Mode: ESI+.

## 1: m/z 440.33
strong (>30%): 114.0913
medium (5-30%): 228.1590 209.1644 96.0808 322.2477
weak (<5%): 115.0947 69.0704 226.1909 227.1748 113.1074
Small ions: 114.0913 C6H12NO+, 96.0808 C6H10N+. tR 170 s.

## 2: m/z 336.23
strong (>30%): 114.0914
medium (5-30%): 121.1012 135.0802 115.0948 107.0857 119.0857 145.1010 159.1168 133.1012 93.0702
Small ions: 159.1168 C12H15+, 145.1010 C11H13+, 135.0802 C9H11O+, 133.1012 C10H13+, 119.0857 C9H11+, 114.0914 C6H12NO+, 107.0857 C8H11+, 93.0702 C7H9+. tR 171 s.

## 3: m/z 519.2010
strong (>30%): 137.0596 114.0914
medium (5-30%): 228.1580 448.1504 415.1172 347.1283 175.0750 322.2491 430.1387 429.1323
Small ions: 114.0914 C6H12NO+. tR 174 s.

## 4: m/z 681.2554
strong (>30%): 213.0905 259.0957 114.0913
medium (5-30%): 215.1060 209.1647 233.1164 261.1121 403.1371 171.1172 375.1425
Small ions: 171.1172 C13H15+, 114.0913 C6H12NO+. tR 180 s.

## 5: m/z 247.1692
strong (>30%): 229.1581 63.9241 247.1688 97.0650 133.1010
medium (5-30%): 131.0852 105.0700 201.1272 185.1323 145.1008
Small ions: 145.1008 C11H13+, 133.1010 C10H13+, 131.0852 C10H11+, 105.0700 C8H9+, 97.0650 C6H9O+. tR 183 s.

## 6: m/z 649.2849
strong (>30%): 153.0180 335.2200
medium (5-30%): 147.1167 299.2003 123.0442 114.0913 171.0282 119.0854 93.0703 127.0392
Small ions: 147.1167 C11H15+, 127.0392 C6H7O3+, 123.0442 C7H7O2+, 119.0854 C9H11+, 114.0913 C6H12NO+, 93.0703 C7H9+. tR 185 s.

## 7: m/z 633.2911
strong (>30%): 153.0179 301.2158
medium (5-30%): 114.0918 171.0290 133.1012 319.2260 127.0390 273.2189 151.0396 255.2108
Small ions: 171.0290 C7H7O5+, 133.1012 C10H13+, 127.0390 C6H7O3+, 114.0918 C6H12NO+. tR 187 s.

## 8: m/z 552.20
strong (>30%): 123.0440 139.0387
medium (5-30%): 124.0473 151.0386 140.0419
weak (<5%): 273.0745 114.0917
Small ions: 139.0387 C7H7O3+, 123.0440 C7H7O2+. tR 188 s.

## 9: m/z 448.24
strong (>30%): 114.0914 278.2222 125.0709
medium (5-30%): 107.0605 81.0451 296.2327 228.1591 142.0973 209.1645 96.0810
Small ions: 142.0973 C6H12N3O+, 125.0709 C6H9N2O+, 114.0914 C6H12NO+, 107.0605 C6H7N2+, 96.0810 C6H10N+, 81.0451 C4H5N2+. tR 196 s.

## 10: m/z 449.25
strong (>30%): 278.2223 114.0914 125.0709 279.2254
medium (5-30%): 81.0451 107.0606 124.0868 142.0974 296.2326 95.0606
Small ions: 142.0974 C6H12N3O+, 125.0709 C6H9N2O+, 124.0868 C6H10N3+, 114.0914 C6H12NO+, 107.0606 C6H7N2+, 95.0606 C5H7N2+, 81.0451 C4H5N2+. tR 197 s.

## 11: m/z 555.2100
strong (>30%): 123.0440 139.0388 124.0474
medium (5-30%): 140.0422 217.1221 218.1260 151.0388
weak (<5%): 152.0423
Small ions: 139.0388 C7H7O3+, 123.0440 C7H7O2+. tR 202 s.

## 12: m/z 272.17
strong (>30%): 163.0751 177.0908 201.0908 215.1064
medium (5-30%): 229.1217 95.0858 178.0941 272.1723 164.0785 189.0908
Small ions: 95.0858 C7H11+. tR 209 s.

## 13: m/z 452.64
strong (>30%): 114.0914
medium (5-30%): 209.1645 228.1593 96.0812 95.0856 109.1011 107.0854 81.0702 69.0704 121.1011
Small ions: 114.0914 C6H12NO+, 109.1011 C8H13+, 107.0854 C8H11+, 96.0812 C6H10N+, 95.0856 C7H11+, 81.0702 C6H9+, 69.0704 C5H9+. tR 210 s.

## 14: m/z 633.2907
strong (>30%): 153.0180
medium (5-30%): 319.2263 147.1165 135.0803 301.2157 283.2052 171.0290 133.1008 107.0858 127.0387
Small ions: 171.0290 C7H7O5+, 147.1165 C11H15+, 135.0803 C9H11O+, 133.1008 C10H13+, 127.0387 C6H7O3+, 107.0858 C8H11+. tR 216 s.

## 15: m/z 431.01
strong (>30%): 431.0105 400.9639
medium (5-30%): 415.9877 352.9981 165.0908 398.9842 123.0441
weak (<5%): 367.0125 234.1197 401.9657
Small ions: 123.0441 C7H7O2+. tR 223 s.

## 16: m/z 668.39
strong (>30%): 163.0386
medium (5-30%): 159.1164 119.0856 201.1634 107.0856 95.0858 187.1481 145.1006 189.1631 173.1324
Tentative composition C39H55O9+. What was isolated is the M+1 isotope of that ion. Estimated probability 0.80. tR 228 s.

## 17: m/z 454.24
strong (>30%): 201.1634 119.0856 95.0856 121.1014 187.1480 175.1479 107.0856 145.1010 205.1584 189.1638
Small ions: 145.1010 C11H13+, 119.0856 C9H11+, 107.0856 C8H11+, 95.0856 C7H11+. tR 231 s.

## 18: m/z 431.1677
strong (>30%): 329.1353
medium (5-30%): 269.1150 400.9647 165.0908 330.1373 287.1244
No confident match or formula. tR 232 s.

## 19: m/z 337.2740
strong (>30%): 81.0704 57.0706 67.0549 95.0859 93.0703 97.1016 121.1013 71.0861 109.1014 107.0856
Small ions: 109.1014 C8H13+, 107.0856 C8H11+, 97.1016 C7H13+, 95.0859 C7H11+, 93.0703 C7H9+, 81.0704 C6H9+, 71.0861 C5H11+, 67.0549 C5H7+. tR 236 s.

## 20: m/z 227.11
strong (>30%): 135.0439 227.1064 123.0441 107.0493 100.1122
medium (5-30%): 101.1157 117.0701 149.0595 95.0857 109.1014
Small ions: 123.0441 C7H7O2+, 109.1014 C8H13+, 107.0493 C7H7O+, 95.0857 C7H11+. tR 240 s.

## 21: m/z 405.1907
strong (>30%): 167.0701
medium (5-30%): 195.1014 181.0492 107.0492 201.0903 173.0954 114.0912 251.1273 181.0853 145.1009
Small ions: 145.1009 C11H13+, 114.0912 C6H12NO+, 107.0492 C7H7O+. tR 242 s.

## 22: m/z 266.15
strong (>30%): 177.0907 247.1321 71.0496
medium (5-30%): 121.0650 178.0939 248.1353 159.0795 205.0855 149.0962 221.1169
Small ions: 149.0962 C10H13O+, 121.0650 C8H9O+, 71.0496 C4H7O+. tR 243 s.

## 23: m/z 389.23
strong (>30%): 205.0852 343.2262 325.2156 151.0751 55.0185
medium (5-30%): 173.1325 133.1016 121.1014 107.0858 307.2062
Small ions: 173.1325 C13H17+, 133.1016 C10H13+, 107.0858 C8H11+. tR 250 s.

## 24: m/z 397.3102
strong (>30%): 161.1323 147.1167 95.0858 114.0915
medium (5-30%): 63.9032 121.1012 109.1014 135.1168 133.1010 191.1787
Small ions: 161.1323 C12H17+, 147.1167 C11H15+, 133.1010 C10H13+, 114.0915 C6H12NO+, 109.1014 C8H13+, 95.0858 C7H11+. tR 268 s.

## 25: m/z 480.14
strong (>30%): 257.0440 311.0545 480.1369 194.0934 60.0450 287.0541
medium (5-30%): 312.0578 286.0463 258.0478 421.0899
Small ions: 60.0450 C2H6NO+. tR 270 s.

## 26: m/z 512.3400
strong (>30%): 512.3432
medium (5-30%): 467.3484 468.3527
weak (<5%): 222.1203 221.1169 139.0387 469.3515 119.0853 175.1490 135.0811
Small ions: 139.0387 C7H7O3+, 119.0853 C9H11+. tR 273 s.

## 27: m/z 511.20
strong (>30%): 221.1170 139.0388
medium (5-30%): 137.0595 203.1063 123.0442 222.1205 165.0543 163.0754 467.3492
Small ions: 139.0388 C7H7O3+, 123.0442 C7H7O2+. tR 274 s.

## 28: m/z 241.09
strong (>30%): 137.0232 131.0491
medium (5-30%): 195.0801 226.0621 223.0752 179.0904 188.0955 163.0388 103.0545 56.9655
Likely calcium adduct ion: CaC14H17O+. Estimated probability 0.55. tR 277 s.

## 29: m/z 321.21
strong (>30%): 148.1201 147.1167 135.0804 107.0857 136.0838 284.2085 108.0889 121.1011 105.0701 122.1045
Small ions: 147.1167 C11H15+, 107.0857 C8H11+, 105.0701 C8H9+. tR 278 s.

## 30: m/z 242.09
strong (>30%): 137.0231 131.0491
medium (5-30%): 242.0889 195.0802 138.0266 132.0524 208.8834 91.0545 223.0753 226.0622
Small ions: 91.0545 C7H7+. tR 279 s.

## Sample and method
Organism or sample type: Euphorbiaceae
Instrument: Q-Exactive Plus
Preparation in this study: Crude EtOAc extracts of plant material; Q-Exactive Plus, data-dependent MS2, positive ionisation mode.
Material: plant crude extract
Setting: New Caledonia
Method: Q-Exactive Plus, ddMS2, positive mode
Extract: ethyl acetate
Dataset: New Caledonian Euphorbiaceae part1
